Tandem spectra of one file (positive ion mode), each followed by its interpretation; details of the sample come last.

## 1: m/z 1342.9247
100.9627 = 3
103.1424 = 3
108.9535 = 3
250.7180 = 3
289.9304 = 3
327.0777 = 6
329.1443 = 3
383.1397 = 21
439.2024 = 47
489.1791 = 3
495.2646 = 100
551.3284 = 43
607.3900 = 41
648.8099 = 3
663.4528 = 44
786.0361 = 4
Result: [2M+NH4]+ of C42H63O4P; best candidate, uncertain: Tris(2,4-di-tert-butylphenyl)phosphate, CC(C)(C)c1ccc(OP(=O)(Oc2ccc(C(C)(C)C)cc2C(C)(C)C)Oc2ccc(C(C)(C)C)cc2C(C)(C)C)c(C(C)(C)C)c1. This ion alone may not settle the call. RT 517 s.
Annotated peaks: 327.0777 = C18H16O4P+ | 383.1397 = C22H24O4P+ | 439.2024 = C26H32O4P+

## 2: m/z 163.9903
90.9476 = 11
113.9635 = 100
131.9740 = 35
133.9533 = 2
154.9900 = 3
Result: Likely inorganic or metal-containing ion. RT 586 s.

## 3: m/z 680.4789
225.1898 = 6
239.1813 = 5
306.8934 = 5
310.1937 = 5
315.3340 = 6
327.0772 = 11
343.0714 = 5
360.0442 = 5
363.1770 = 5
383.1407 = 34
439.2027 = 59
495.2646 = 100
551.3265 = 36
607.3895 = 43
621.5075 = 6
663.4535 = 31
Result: [M+NH4]+ of C42H63O4P, probably Tris(2,4-di-tert-butylphenyl)phosphate, CC(C)(C)c1ccc(OP(=O)(Oc2ccc(C(C)(C)C)cc2C(C)(C)C)Oc2ccc(C(C)(C)C)cc2C(C)(C)C)c(C(C)(C)C)c1. Likely class: Organic phosphoric acids and derivatives. RT 518 s.
Annotated peaks: 327.0772 = C18H16O4P+ | 383.1407 = C22H24O4P+ | 439.2027 = C26H32O4P+ | 495.2646 = C30H40O4P+ (C12H27N lost) | 551.3265 = C34H48O4P+ (C8H19N lost) | 607.3895 = C38H56O4P+ (C4H11N lost) | 663.4535 = C42H64O4P+ (NH3 lost)
Ranked candidates for C42H63O4P [M+NH4]+: Tris(2,4-di-tert-butylphenyl)phosphate, CC(C)(C)c1ccc(OP(=O)(Oc2ccc(C(C)(C)C)cc2C(C)(C)C)Oc2ccc(C(C)(C)C)cc2C(C)(C)C)c(C(C)(C)C)c1 0.83 | none of these 0.17

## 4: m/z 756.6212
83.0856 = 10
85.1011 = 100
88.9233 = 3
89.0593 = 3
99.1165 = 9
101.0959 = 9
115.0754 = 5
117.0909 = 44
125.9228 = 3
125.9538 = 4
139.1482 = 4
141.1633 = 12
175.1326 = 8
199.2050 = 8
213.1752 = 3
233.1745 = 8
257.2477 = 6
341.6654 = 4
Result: Ion C40H86NO11+, likely [M+NH4]+ of C40H82O11; structure open. This scan alone may not settle the call. RT 513 s.
Annotated peaks: 83.0856 = C6H11+ | 85.1011 = C6H13+ | 99.1165 = C7H15+ | 101.0959 = C6H13O+ | 115.0754 = C6H11O2+ | 117.0909 = C6H13O2+ | 139.1482 = C10H19+ | 141.1633 = C10H21+ | 175.1326 = C9H19O3+ | 199.2050 = C13H27O+ | 233.1745 = C12H25O4+ | 257.2477 = C16H33O2+

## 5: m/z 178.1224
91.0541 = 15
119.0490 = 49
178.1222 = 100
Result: Composition C11H16NO+; not identified further. RT 583 s.
Annotated peaks: 91.0541 = C7H7+ (C4H9NO lost) | 119.0490 = C8H7O+ (C3H9N lost) | 178.1222 = C11H16NO+ (precursor)
Ranked candidates for C11H16NO [M]+: trimethyl(phenacyl)azanium, C[N+](C)(C)CC(=O)c1ccccc1 0.28 | (2-formylphenyl)methyl-trimethylazanium, C[N+](C)(C)Cc1ccccc1C=O 0.18 | [(E)-2-(4-hydroxyphenyl)ethenyl]-trimethylazanium, C[N+](C)(C)C=Cc1ccc(O)cc1 0.13 | trimethyl-(4-methylbenzoyl)azanium, Cc1ccc(C(=O)[N+](C)(C)C)cc1 0.05 | none of these 0.36

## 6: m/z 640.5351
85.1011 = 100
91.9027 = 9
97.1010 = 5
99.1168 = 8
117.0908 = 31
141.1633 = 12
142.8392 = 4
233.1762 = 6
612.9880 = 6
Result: Ion C34H74NO9+, likely [M+NH4]+ of C34H70O9; structure open. Likely class: Organooxygen compounds. RT 497 s.
Annotated peaks: 85.1011 = C6H13+ | 97.1010 = C7H13+ | 99.1168 = C7H15+ | 117.0908 = C6H13O2+ | 141.1633 = C10H21+
Ranked candidates for C34H70O9 [M+NH4]+: CCCCCCCCCCOCC(C)OCC(C)OCC(C)OCC(C)OCC(C)OCC(C)OCC(C)OCC(C)O (in silico) 0.19 | none of these 0.81

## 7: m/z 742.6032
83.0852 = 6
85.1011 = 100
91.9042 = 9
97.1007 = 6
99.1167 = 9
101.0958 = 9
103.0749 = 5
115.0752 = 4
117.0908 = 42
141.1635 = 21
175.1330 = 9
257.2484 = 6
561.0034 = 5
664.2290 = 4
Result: Ion C39H84NO11+, likely [M+NH4]+ of C39H80O11; structure open. Likely class: Organooxygen compounds. This scan alone may not settle the call. RT 501 s.
Annotated peaks: 83.0852 = C6H11+ | 85.1011 = C6H13+ | 97.1007 = C7H13+ | 99.1167 = C7H15+ | 101.0958 = C6H13O+ | 103.0749 = C5H11O2+ | 115.0752 = C6H11O2+ | 117.0908 = C6H13O2+ | 141.1635 = C10H21+ | 175.1330 = C9H19O3+

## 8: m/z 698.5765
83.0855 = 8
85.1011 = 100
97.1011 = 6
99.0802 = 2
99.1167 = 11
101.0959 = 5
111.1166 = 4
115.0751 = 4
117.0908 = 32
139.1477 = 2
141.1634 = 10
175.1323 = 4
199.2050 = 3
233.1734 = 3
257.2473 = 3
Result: Ion C37H80NO10+, likely [M+NH4]+ of C37H76O10; structure open. RT 505 s.
Annotated peaks: 83.0855 = C6H11+ | 85.1011 = C6H13+ | 97.1011 = C7H13+ | 99.1167 = C7H15+ | 101.0959 = C6H13O+ | 111.1166 = C8H15+ | 117.0908 = C6H13O2+ | 141.1634 = C10H21+ | 175.1323 = C9H19O3+
Ranked candidates for C37H76O10 [M+NH4]+: CCCCCCCCCCOCC(C)OCC(C)OCC(C)OCC(C)OCC(C)OCC(C)OCC(C)OCC(C)OCC(C)O (in silico) 0.19 | none of these 0.81

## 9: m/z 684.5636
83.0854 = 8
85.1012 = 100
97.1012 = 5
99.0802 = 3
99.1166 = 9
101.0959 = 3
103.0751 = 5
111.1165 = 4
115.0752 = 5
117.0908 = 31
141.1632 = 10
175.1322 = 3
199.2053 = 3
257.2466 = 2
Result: Best ion formula, uncertain: C36H78NO10+. This scan alone may not settle the call. RT 490 s.
Annotated peaks: 83.0854 = C6H11+ | 85.1012 = C6H13+ | 97.1012 = C7H13+ | 99.1166 = C7H15+ | 103.0751 = C5H11O2+ | 111.1165 = C8H15+ | 115.0752 = C6H11O2+ | 117.0908 = C6H13O2+ | 141.1632 = C10H21+

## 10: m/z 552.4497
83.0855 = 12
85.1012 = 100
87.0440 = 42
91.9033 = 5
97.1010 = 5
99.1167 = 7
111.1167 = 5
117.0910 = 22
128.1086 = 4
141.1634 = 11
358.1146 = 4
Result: Fragments with one fitting formula: 141.1634 C10H21+, 117.0910 C6H13O2+, 111.1167 C8H15+, 99.1167 C7H15+, 87.0440 C4H7O2+, 85.1012 C6H13+, 83.0855 C6H11+. Tentative formulas, best first: C35H58N3O2+ (score 0.08, explains 85%). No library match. RT 491 s.

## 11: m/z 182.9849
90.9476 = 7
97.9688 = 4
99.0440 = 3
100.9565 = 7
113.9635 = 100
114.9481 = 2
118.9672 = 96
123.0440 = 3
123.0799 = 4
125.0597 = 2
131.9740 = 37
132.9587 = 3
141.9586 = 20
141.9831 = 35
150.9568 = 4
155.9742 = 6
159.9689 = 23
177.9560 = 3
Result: Likely inorganic or metal-containing ion. RT 586 s.

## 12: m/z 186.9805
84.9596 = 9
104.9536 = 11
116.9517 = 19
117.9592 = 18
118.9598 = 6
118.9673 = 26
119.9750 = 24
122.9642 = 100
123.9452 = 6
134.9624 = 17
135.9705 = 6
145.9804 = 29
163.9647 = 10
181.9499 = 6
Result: Likely inorganic or metal-containing ion. RT 585 s.

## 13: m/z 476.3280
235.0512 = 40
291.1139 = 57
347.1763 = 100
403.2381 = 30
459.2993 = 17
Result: [M+NH4]+ of C28H43O3P; best candidate, uncertain: bis(2,4-ditert-butylphenyl) hydrogen phosphite, CC(C)(C)c1ccc(OP(O)Oc2ccc(C(C)(C)C)cc2C(C)(C)C)c(C(C)(C)C)c1. Likely class: Benzene and substituted derivatives. RT 502 s.
Annotated peaks: 235.0512 = C12H12O3P+ | 291.1139 = C16H20O3P+ (C12H27N lost) | 347.1763 = C20H28O3P+ (C8H19N lost) | 403.2381 = C24H36O3P+ (C4H11N lost)
Ranked candidates for C28H43O3P [M+NH4]+: bis(2,4-ditert-butylphenyl) hydrogen phosphite, CC(C)(C)c1ccc(OP(O)Oc2ccc(C(C)(C)C)cc2C(C)(C)C)c(C(C)(C)C)c1 0.57 | none of these 0.43

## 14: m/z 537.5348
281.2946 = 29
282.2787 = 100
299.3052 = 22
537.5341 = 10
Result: Likely N-[2-(hexadecanoylamino)ethyl]hexadecanamide, CCCCCCCCCCCCCCCC(=O)NCCNC(=O)CCCCCCCCCCCCCCC or a close isomer (C34H68N2O2, [M+H]+). Likely class: Fatty Acyls. RT 530 s.
Annotated peaks: 281.2946 = C18H37N2+ | 282.2787 = C18H36NO+ | 299.3052 = C18H39N2O+ | 537.5341 = C34H69N2O2+ (precursor)
Ranked candidates for C34H68N2O2 [M+H]+: N-[2-(hexadecanoylamino)ethyl]hexadecanamide, CCCCCCCCCCCCCCCC(=O)NCCNC(=O)CCCCCCCCCCCCCCC 0.73 | 2-hexyl-N-[2-(2-hexyldecanoylamino)ethyl]decanamide, CCCCCCCCC(CCCCCC)C(=O)NCCNC(=O)C(CCCCCC)CCCCCCCC 0.04 | none of these 0.23

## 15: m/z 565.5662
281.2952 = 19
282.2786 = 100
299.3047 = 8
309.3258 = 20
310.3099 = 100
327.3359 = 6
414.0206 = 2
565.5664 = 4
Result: Likely N-[2-(hexadecanoylamino)ethyl]octadecanamide, CCCCCCCCCCCCCCCCCC(=O)NCCNC(=O)CCCCCCCCCCCCCCC or a close isomer (C36H72N2O2, [M+H]+). RT 521 s.
Annotated peaks: 281.2952 = C18H37N2+ | 282.2786 = C18H36NO+ | 299.3047 = C18H39N2O+ | 309.3258 = C20H41N2+ | 310.3099 = C20H40NO+ | 327.3359 = C20H43N2O+ | 565.5664 = C36H73N2O2+ (precursor)
Ranked candidates for C36H72N2O2 [M+H]+: N-[2-(hexadecanoylamino)ethyl]octadecanamide, CCCCCCCCCCCCCCCCCC(=O)NCCNC(=O)CCCCCCCCCCCCCCC 0.73 | none of these 0.27

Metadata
Species named by the depositors: Homo sapiens
Acquired on: Q Exactive
Extract: ethanol
Material: surface swab
Setting: house
Project: Homechem LCMS data
